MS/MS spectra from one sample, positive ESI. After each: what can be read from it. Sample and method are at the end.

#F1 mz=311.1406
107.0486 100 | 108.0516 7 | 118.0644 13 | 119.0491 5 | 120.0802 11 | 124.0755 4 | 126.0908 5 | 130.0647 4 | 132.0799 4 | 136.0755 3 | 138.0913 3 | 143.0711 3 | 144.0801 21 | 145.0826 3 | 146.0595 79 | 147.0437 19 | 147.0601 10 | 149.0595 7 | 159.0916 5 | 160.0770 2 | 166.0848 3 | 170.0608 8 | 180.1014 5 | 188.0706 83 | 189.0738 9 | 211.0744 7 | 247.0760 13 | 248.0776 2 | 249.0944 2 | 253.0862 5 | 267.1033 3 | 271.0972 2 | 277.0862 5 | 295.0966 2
Tentatively O=C(O)C(Cc1c[nH]c2ccccc12)NCc1ccc(O)cc1 or a related isomer (C18H18N2O3, [M+H]+). Estimated probability 0.50. Retention 187 s.
Annotated peaks: 253.0862 C16H13O3+ (C2H6N2 lost); 247.0760 C17H11O2+ (CH8N2O lost); 211.0744 C14H11O2+ (C4H8N2O lost); 188.0706 C11H10NO2+ (C7H9NO lost); 180.1014 C10H14NO2+ (C8H5NO lost); 159.0916 C10H11N2+ (C8H8O3 lost); 149.0595 C9H9O2+ (C9H10N2O lost); 147.0437 C9H7O2+ (C9H12N2O lost); 146.0595 C9H8NO+ (C9H11NO2 lost); 144.0801 C10H10N+ (C8H9NO3 lost); 132.0799 C9H10N+ (C9H9NO3 lost); 130.0647 C9H8N+ (C9H11NO3 lost); 126.0908 C7H12NO+ (C11H7NO2 lost); 119.0491 C8H7O+ (C10H12N2O2 lost); 118.0644 C8H8N+ (C10H11NO3 lost); 107.0486 C7H7O+
Structure candidates for C18H18N2O3 [M+H]+, most likely first: O=C(O)C(Cc1c[nH]c2ccccc12)NCc1ccc(O)cc1: 9%; O=C(O)C(Cc1c[nH]c2ccccc12)NCc1ccccc1O: 9%; something else: 82%

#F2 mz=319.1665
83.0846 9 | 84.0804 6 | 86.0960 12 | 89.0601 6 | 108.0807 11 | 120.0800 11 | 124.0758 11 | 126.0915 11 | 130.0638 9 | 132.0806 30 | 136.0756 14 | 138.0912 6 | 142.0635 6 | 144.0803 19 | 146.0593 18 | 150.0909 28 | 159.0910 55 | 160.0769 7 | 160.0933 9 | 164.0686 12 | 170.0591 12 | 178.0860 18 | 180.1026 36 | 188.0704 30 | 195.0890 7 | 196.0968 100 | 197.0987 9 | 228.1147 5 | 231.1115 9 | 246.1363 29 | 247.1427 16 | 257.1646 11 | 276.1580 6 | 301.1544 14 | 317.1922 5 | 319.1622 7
Tentative composition C17H23N2O4+. Estimated probability 0.57. Retention 188 s.
Annotated peaks: 319.1622 C17H23N2O4+ (precursor); 301.1544 C17H21N2O3+ (H2O lost); 276.1580 C16H22NO3+ (HNCO lost); 257.1646 C16H21N2O+ (CH2O3 lost); 247.1427 C14H19N2O2+ (C3H4O2 lost); 246.1363 C14H18N2O2+•; 231.1115 C13H15N2O2+ (C4H8O2 lost); 196.0968 C10H14NO3+ (C7H9NO lost); 188.0704 C11H10NO2+ (C6H13NO2 lost); 178.0860 C10H12NO2+ (C7H11NO2 lost); 170.0591 C11H8NO+ (C6H15NO3 lost); 159.0910 C10H11N2+ (C7H12O4 lost); 150.0909 C9H12NO+ (C8H11NO3 lost); 146.0593 C9H8NO+ (C8H15NO3 lost); 144.0803 C10H10N+ (C7H13NO4 lost); 138.0912 C8H12NO+ (C9H11NO3 lost); 136.0756 C8H10NO+ (C9H13NO3 lost); 132.0806 C9H10N+ (C8H13NO4 lost); 130.0638 C9H8N+ (C8H15NO4 lost); 126.0915 C7H12NO+ (C10H11NO3 lost); 124.0758 C7H10NO+ (C10H13NO3 lost); 108.0807 C7H10N+; 86.0960 C5H12N+; 84.0804 C5H10N+; 83.0846 C6H11+
Structure candidates for C17H22N2O4 [M+H]+, most likely first: COC(=O)C(Cc1c[nH]c2ccccc12)NC(=O)OC(C)(C)C: 14%; 2-(6-hydroxyhexanoylamino)-3-(1H-indol-3-yl)propanoic acid, O=C(CCCCCO)NC(Cc1c[nH]c2ccccc12)C(=O)O: 9%; COC(=O)C(N)Cc1cn(C(=O)OC(C)(C)C)c2ccccc12: 4%; something else: 73%

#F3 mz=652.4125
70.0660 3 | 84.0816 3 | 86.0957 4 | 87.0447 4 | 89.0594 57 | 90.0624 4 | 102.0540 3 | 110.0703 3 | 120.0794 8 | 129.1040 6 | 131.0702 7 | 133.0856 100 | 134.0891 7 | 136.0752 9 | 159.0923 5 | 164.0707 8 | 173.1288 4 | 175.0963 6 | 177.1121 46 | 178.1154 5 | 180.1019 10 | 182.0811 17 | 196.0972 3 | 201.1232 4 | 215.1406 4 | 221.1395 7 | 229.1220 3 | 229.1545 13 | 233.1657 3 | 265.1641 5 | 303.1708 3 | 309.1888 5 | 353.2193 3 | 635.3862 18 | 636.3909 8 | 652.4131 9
Likely HO-PEG14-OH, OCCOCCOCCOCCOCCOCCOCCOCCOCCOCCOCCOCCOCCOCCO (C28H58O15, [M+NH4]+). Class: Organooxygen compounds. Estimated probability 0.82. Retention 189 s.
Annotated peaks: 652.4131 C28H62NO15+ (precursor); 635.3862 C28H59O15+ (NH3 lost); 309.1888 C14H29O7+ (*CCOCCOCCOCCOCCOCCOCCO); 265.1641 C12H25O6+ (*CCOCCOCCOCCOCCOCCO); 182.0811 C9H12NO3+; 180.1019 C10H14NO2+; 177.1121 C8H17O4+ (*CCOCCOCCOCCO); 175.0963 C8H15O4+; 164.0707 C9H10NO2+; 133.0856 C6H13O3+ (*CCOCCOCCO); 131.0702 C6H11O3+; 89.0594 C4H9O2+ (*CCOCCO)
Structure candidates for C28H58O15 [M+NH4]+, most likely first: HO-PEG14-OH, OCCOCCOCCOCCOCCOCCOCCOCCOCCOCCOCCOCCOCCOCCO: 82%; something else: 18%

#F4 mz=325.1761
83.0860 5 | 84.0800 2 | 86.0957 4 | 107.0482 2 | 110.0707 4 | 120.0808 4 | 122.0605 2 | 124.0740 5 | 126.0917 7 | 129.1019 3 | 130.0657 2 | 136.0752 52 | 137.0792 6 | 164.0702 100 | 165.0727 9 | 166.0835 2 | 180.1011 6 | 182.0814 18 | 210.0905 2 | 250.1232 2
Tentative composition C16H25N2O5+. This spectrum alone may not be enough to confirm it. Estimated probability 0.72. Retention 189 s.
Annotated peaks: 182.0814 C9H12NO3+ (C7H13NO2 lost); 180.1011 C10H14NO2+ (C6H11NO3 lost); 164.0702 C9H10NO2+ (C7H15NO3 lost); 136.0752 C8H10NO+ (C8H15NO4 lost); 126.0917 C7H12NO+ (C9H13NO4 lost); 83.0860 C6H11+

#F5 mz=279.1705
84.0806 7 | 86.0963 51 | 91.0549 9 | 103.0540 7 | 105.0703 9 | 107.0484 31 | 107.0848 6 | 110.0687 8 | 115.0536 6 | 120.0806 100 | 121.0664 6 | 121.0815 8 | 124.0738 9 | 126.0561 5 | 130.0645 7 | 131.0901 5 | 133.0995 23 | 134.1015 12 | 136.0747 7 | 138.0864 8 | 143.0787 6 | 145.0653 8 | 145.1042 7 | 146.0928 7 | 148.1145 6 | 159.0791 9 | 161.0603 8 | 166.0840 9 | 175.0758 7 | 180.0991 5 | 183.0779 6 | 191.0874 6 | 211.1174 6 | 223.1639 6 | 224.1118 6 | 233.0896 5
Tentatively H-Leu-Phe-OH, CC(C)CC(N)C(=O)NC(Cc1ccccc1)C(=O)O or a related isomer (C15H22N2O3, [M+H]+). Class: Carboxylic acids and derivatives. Estimated probability 0.56. Retention 190 s.
Annotated peaks: 175.0758 C11H11O2+ (C4H12N2O lost); 159.0791 C11H11O+ (C4H12N2O2 lost); 145.0653 C10H9O+ (C5H14N2O2 lost); 136.0747 C8H10NO+ (C7H13NO2 lost); 130.0645 C9H8N+ (C6H15NO3 lost); 115.0536 C9H7+ (C6H16N2O3 lost); 107.0848 C8H11+ (C7H12N2O3 lost); 107.0484 C7H7O+ (C8H16N2O2 lost); 105.0703 C8H9+ (C7H14N2O3 lost); 103.0540 C8H7+ (C7H16N2O3 lost); 91.0549 C7H7+ (C8H16N2O3 lost); 86.0963 C5H12N+ (C10H11NO3 lost); 84.0806 C5H10N+ (C10H13NO3 lost)
Structure candidates for C15H22N2O3 [M+H]+, most likely first: H-Leu-Phe-OH, CC(C)CC(N)C(=O)NC(Cc1ccccc1)C(=O)O: 9%; H-Ile-Phe, CCC(C)C(N)C(=O)NC(Cc1ccccc1)C(=O)O: 8%; something else: 83%

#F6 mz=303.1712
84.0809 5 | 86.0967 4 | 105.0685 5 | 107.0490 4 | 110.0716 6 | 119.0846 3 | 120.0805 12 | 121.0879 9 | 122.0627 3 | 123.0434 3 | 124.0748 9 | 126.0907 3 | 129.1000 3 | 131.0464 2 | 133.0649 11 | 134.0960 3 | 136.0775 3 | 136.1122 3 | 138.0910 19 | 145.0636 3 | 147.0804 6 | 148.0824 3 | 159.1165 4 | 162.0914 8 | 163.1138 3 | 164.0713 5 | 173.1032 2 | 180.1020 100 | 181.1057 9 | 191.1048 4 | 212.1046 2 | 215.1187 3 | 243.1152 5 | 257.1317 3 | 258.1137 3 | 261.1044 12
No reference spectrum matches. Candidate ion formulas, none certain: C17H23N2O3+ (72% of fragment height). If right, neutral C17H22N2O3, [M+H]+. Under C17H23N2O3+: fragment formulas: 180.1020 C10H14NO2+, 162.0914 C10H12NO+, 159.1165 C12H15+, 147.0804 C10H11O+, 138.0910 C8H12NO+, 133.0649 C9H9O+, 124.0748 C7H10NO+, 86.0967 C5H12N+, 84.0809 C5H10N+. Retention 190 s.

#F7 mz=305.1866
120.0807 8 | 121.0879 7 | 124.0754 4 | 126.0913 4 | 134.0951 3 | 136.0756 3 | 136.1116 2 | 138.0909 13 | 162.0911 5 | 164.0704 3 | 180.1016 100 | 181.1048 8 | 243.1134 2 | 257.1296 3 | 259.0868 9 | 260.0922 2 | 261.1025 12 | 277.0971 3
Composition C17H25N2O3+; not identified further. A better scan would help confirm this. Estimated probability 0.92. Retention 192 s.
Annotated peaks: 180.1016 C10H14NO2+ (C7H11NO lost); 162.0911 C10H12NO+ (C7H13NO2 lost); 138.0909 C8H12NO+ (C9H13NO2 lost); 124.0754 C7H10NO+ (C10H15NO2 lost)

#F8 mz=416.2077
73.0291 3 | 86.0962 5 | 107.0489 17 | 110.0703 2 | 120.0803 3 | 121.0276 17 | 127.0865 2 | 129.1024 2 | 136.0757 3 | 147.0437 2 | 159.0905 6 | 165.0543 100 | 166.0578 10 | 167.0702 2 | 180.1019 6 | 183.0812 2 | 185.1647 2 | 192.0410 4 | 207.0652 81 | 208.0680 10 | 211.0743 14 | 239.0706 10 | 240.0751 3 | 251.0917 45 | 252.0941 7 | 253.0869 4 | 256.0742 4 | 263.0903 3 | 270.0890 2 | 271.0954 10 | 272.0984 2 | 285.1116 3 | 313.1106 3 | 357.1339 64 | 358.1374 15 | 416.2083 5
Tentative composition C23H30NO6+. Estimated probability 0.55. Retention 193 s.
Annotated peaks: 416.2083 C23H30NO6+ (precursor); 357.1339 C20H21O6+ (C3H9N lost); 271.0954 C16H15O4+ (C7H15NO2 lost); 251.0917 C13H15O5+ (C10H15NO lost); 239.0706 C15H11O3+ (C8H19NO3 lost); 211.0743 C14H11O2+; 207.0652 C11H11O4+; 180.1019 C10H14NO2+; 165.0543 C9H9O3+; 121.0276 C7H5O2+; 107.0489 C7H7O+; 86.0962 C5H12N+

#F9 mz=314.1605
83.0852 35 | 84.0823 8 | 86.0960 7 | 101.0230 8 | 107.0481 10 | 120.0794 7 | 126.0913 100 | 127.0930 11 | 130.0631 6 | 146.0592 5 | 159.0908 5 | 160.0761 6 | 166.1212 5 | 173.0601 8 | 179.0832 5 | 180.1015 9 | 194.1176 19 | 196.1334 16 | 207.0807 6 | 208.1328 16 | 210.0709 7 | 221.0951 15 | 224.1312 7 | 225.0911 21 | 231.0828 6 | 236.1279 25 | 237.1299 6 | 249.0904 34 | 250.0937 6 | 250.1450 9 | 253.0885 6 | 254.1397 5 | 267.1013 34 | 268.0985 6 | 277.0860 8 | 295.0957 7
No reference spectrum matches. No formula scored well. Fragments with one fitting formula: 126.0913 C7H12NO+, 101.0230 C4H5O3+, 86.0960 C5H12N+, 83.0852 C6H11+. Retention 197 s.

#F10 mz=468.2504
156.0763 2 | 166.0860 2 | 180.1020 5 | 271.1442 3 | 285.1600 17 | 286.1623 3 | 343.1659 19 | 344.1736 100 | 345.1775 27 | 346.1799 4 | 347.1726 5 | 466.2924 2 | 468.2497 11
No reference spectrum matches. Candidate ion formulas, none certain: C26H34N3O5+ (97% of fragment height). Retention 203 s.

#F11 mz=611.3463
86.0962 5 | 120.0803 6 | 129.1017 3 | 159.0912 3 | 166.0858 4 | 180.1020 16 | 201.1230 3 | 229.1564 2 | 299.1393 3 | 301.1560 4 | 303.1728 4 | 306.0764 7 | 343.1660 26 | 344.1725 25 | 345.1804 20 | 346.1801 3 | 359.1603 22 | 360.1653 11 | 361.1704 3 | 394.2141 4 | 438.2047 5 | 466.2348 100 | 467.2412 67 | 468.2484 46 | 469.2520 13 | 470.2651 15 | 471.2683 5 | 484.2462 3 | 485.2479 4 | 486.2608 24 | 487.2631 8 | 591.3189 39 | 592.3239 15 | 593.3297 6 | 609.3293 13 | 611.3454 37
Ion C33H47N4O7+, likely [M+H]+ of C33H46N4O7; structure open. Class: Tetrapyrroles and derivatives. A better scan would help confirm this. Estimated probability 0.90. Retention 206 s.
Annotated peaks: 611.3454 C33H47N4O7+ (precursor); 468.2484 C26H34N3O5+ (C7H13NO2 lost); 467.2412 C28H35O6+ (C5H12N4O lost); 359.1603 C19H23N2O5+; 345.1804 C19H25N2O4+; 306.0764 C18H12NO4+; 303.1728 C22H23O+; 180.1020 C10H14NO2+; 86.0962 C5H12N+
Structure candidates for C33H46N4O7 [M+H]+, most likely first: CCC1C(C=C2NC(Cc3[nH]c(CC4NC(=O)C(C(C)O)=C4C)c(C)c3CCC(=O)O)=C(CCC(=O)O)C2C)NC(=O)C1C: 6%; CC=C1C(O)NC(Cc2[nH]c(C=c3[nH]c(=C(O)C4NC(=O)C(C)C4CC)c(C)c3CCC(=O)O)c(CCC(=O)O)c2C)C1C: 5%; something else: 89%

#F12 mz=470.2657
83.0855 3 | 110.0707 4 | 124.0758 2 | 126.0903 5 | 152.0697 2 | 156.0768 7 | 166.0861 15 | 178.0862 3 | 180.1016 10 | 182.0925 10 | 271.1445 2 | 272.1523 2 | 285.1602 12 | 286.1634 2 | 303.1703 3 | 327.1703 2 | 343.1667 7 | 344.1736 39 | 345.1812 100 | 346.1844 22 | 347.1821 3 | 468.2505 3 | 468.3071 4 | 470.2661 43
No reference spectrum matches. Candidate ion formulas, none certain: C26H36N3O5+ (89% of fragment height). Retention 207 s.

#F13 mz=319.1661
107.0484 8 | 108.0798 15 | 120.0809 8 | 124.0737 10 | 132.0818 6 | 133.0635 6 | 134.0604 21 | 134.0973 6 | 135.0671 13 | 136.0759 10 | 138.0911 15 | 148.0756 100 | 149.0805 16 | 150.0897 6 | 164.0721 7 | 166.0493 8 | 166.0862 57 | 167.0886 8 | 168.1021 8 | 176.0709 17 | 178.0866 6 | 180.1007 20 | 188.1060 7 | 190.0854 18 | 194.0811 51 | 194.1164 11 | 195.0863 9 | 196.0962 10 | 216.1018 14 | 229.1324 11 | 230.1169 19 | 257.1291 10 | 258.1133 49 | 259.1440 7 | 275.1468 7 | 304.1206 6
Ion C17H23N2O4+, likely [M+H]+ of C17H22N2O4; structure open. A better scan would help confirm this. Estimated probability 0.81. Retention 207 s.
Annotated peaks: 259.1440 C15H19N2O2+ (C2H4O2 lost); 257.1291 C15H17N2O2+ (C2H6O2 lost); 230.1169 C14H16NO2+ (C3H7NO2 lost); 229.1324 C14H17N2O+ (C3H6O3 lost); 216.1018 C13H14NO2+ (C4H9NO2 lost); 196.0962 C10H14NO3+ (C7H9NO lost); 194.1164 C11H16NO2+ (C6H7NO2 lost); 194.0811 C10H12NO3+ (C7H11NO lost); 190.0854 C11H12NO2+ (C6H11NO2 lost); 188.1060 C12H14NO+ (C5H9NO3 lost); 180.1007 C10H14NO2+ (C7H9NO2 lost); 178.0866 C10H12NO2+ (C7H11NO2 lost); 176.0709 C10H10NO2+ (C7H13NO2 lost); 168.1021 C9H14NO2+ (C8H9NO2 lost); 166.0862 C9H12NO2+ (C8H11NO2 lost); 166.0493 C8H8NO3+ (C9H15NO lost); 148.0756 C9H10NO+ (C8H13NO3 lost); 138.0911 C8H12NO+ (C9H11NO3 lost); 136.0759 C8H10NO+ (C9H13NO3 lost); 135.0671 C8H9NO+•; 134.0604 C8H8NO+ (C9H15NO3 lost); 133.0635 C9H9O+ (C8H14N2O3 lost); 108.0798 C7H10N+; 107.0484 C7H7O+

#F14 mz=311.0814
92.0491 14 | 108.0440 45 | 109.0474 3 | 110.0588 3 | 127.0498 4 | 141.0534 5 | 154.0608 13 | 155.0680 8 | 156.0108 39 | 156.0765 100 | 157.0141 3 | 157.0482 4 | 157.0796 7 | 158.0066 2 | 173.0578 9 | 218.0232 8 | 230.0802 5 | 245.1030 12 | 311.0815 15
Likely Sulfadimethoxine, COc1cc(NS(=O)(=O)c2ccc(N)cc2)nc(OC)n1 (C12H14N4O4S, [M+H]+). Estimated probability 0.79. Retention 209 s.
Annotated peaks: 311.0815 C12H15N4O4S+ (precursor); 245.1030 C12H13N4O2+ (H2O2S lost); 218.0232 C6H8N3O4S+ (*S(=O)(=O)Nc1cc(OC)nc(OC)n1); 157.0482 C7H9O4+ (C5H6N4S lost); 156.0765 C6H10N3O2+ (*Nc1cc(OC)nc(OC)n1); 156.0108 C6H6NO2S+ (*S(=O)(=O)c1ccc(N)cc1); 154.0608 C6H8N3O2+ (*Nc1cc(OC)nc(OC)n1); 141.0534 C7H9O3+ (C5H6N4OS lost); 127.0498 C5H7N2O2+ (C7H8N2O2S lost); 108.0440 C6H6NO+; 92.0491 C6H6N+ (*c1ccc(N)cc1)
Structure candidates for C12H14N4O4S [M+H]+, most likely first: Sulfadimethoxine, COc1cc(NS(=O)(=O)c2ccc(N)cc2)nc(OC)n1: 79%; sulphamoprine, COc1cc(OC)nc(NS(=O)(=O)c2ccc(N)cc2)n1: 9%; Sulfadoxine, COc1ncnc(NS(=O)(=O)c2ccc(N)cc2)c1OC: 5%; something else: 7%

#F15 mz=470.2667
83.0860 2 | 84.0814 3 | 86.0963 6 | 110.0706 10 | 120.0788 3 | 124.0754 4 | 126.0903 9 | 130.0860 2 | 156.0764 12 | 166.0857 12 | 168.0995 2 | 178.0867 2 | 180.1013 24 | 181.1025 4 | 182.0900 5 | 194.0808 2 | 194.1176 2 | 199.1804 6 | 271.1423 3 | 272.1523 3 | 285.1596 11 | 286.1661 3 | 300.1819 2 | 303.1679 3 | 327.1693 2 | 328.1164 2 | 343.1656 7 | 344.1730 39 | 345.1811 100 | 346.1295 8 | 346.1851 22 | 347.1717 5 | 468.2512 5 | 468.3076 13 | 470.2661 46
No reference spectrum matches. No formula scored well. Fragments with one fitting formula: 110.0706 C5H8N3+, 86.0963 C5H12N+. Retention 211 s.

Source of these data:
Organism: Homo sapiens
Mass spectrometer: maXis
Study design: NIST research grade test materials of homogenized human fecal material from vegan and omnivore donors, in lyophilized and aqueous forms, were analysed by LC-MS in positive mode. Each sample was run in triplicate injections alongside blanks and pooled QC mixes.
Preparation in this study: Fecal reference materials analysed by LC-QTOF (maXis) in positive polarity; blanks and pooled QC mix injected between sample batches.
Method: positive polarity, maXis Q-TOF
Material: homogenized human fecal material
Dataset: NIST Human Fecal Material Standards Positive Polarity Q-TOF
